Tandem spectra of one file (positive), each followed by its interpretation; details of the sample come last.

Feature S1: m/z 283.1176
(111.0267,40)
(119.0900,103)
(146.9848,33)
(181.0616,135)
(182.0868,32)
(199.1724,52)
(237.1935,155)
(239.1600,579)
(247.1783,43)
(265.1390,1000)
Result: Composition C14H19O6+; not identified further. This scan alone may not settle the call. Some main peaks are unassigned, so the spectrum may be mixed. RT = 6.5 min

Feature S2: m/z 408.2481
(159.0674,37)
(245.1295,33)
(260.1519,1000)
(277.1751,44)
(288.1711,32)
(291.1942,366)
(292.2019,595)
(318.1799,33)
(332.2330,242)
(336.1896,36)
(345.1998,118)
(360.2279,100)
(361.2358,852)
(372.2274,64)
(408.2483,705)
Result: Candidate ion formulas, none certain: C21H34N3O5+ (score 0.79, explains 85%). If right, neutral C21H33N3O5, [M+H]+. If C21H34N3O5+: assigned ions: 372.2274 C21H30N3O3+, 360.2279 C20H30N3O3+, 332.2330 C19H30N3O2+, 292.2019 C16H26N3O2+. RT = 6.6 min

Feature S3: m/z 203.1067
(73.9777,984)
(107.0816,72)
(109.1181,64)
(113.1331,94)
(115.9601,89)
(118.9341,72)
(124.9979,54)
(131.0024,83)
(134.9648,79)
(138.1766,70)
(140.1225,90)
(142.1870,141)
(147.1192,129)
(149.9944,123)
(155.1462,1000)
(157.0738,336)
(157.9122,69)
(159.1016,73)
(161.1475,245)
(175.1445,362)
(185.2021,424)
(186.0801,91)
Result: Tentative composition C13H15O2+. Another ion of the same compound would help confirm this. Some main peaks are unassigned, so the spectrum may be mixed. RT = 6.7 min

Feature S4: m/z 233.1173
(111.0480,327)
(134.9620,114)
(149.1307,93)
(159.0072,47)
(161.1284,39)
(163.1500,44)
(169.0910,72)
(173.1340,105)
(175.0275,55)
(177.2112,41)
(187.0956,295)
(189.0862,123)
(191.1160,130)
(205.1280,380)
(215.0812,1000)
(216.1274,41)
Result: Composition C14H17O3+; not identified further. This scan alone may not settle the call. Some main peaks are unassigned, so the spectrum may be mixed. RT = 6.8 min

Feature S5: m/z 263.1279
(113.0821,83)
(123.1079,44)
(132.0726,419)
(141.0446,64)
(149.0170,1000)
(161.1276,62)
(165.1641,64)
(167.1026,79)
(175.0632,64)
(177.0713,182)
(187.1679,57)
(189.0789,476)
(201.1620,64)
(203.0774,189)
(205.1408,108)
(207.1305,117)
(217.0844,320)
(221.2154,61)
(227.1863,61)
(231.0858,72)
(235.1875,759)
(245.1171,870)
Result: Composition C15H19O4+; not identified further. This scan alone may not settle the call. Some main peaks are unassigned, so the spectrum may be mixed. RT = 6.8 min

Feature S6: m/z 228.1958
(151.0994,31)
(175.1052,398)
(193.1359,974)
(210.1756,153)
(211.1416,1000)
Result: Tentative composition C13H26NO2+. This scan alone may not settle the call. Some main peaks are unassigned, so the spectrum may be mixed. RT = 6.9 min

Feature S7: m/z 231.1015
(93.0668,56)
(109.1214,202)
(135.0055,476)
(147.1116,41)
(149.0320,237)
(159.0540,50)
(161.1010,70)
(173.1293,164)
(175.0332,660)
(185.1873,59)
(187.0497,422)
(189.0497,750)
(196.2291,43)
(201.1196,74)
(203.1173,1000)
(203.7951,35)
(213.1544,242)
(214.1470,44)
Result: Tentative composition C14H15O3+. This scan alone may not settle the call. Some main peaks are unassigned, so the spectrum may be mixed. RT = 7.2 min

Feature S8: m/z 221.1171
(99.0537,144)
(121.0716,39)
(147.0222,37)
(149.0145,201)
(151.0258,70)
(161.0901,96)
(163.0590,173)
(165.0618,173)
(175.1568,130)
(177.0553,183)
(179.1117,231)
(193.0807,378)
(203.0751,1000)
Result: Composition C13H17O3+; not identified further. This scan alone may not settle the call. Some main peaks are unassigned, so the spectrum may be mixed. RT = 7.2 min

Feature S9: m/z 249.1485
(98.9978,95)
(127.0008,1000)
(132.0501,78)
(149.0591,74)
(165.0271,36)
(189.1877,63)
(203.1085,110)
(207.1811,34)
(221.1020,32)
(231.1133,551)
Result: Composition C15H21O3+; not identified further. This scan alone may not settle the call. Some main peaks are unassigned, so the spectrum may be mixed. RT = 7.4 min

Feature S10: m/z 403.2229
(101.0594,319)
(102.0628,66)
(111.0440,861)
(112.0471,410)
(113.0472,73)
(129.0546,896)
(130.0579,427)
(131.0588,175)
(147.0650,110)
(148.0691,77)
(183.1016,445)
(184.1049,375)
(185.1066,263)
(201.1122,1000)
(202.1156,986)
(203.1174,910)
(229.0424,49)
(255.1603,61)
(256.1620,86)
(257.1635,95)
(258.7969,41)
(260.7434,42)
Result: Reads as magnesium adduct ion (MgC16H35N4O4S+). RT = 7.4 min

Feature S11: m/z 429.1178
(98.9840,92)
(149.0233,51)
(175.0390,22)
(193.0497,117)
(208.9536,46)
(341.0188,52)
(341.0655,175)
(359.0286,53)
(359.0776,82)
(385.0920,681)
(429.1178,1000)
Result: Likely formula C22H20O9 ([M+H]+, ion C22H21O9+). Likely class: Carboxylic acids and derivatives. RT = 7.5 min.
Possible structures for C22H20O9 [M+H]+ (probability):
- 40% O=C1OCCOCCOC(=O)c2ccc(cc2)C(=O)OCCOC(=O)c2ccc1cc2
- 21% O=C1OCCOCCOC(=O)c2cccc(c2)C(=O)OCCOC(=O)c2cccc1c2
- 5% O=C1OCCOCCOC(=O)c2ccccc2C(=O)OCCOC(=O)c2ccccc21
- 34% other

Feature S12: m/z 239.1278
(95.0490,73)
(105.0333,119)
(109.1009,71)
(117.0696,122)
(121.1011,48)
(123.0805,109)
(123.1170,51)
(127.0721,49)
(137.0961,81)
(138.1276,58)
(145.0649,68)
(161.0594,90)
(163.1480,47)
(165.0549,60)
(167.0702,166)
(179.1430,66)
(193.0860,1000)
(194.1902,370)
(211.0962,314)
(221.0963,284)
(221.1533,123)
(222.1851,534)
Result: Assigned ions: 211.0962 C11H15O4+, 193.0860 C11H13O3+. Likely formula C13H18O4 ([M+H]+, ion C13H19O4+). RT = 7.5 min

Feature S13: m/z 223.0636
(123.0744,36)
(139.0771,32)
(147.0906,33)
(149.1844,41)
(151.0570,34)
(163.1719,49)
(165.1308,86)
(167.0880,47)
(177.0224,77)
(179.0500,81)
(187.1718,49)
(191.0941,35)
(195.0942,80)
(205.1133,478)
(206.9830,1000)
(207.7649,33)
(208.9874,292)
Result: Likely siloxane background ion. This scan alone may not settle the call. RT = 7.8 min

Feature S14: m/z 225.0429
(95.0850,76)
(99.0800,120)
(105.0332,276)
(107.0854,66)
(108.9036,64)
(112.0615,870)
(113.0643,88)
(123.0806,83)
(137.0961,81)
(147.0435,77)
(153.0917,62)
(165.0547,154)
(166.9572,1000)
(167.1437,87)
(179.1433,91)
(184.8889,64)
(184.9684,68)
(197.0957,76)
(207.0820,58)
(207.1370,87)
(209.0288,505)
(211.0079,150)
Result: Not annotated. RT = 7.8 min

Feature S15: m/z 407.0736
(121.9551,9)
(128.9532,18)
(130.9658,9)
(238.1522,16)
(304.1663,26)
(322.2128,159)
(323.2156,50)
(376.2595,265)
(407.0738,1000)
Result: Tentative composition C20H16NaO8+. Another ion of the same compound would help confirm this. RT = 8.5 min

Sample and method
Organism or sample type: Homo sapiens
MS platform: LTQ Orbitrap Velos
Preparation in this study: MPLEx chloroform/methanol extraction of cells; lipid (organic) phase dried and analysed by LC-MS/MS on an LTQ Orbitrap Velos, HSS T3 column, positive mode.
Material: primary lung fibroblasts
Method: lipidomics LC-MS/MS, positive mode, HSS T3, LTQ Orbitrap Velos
Treatment: icMERS-CoV infection
Time: 24 h
Title: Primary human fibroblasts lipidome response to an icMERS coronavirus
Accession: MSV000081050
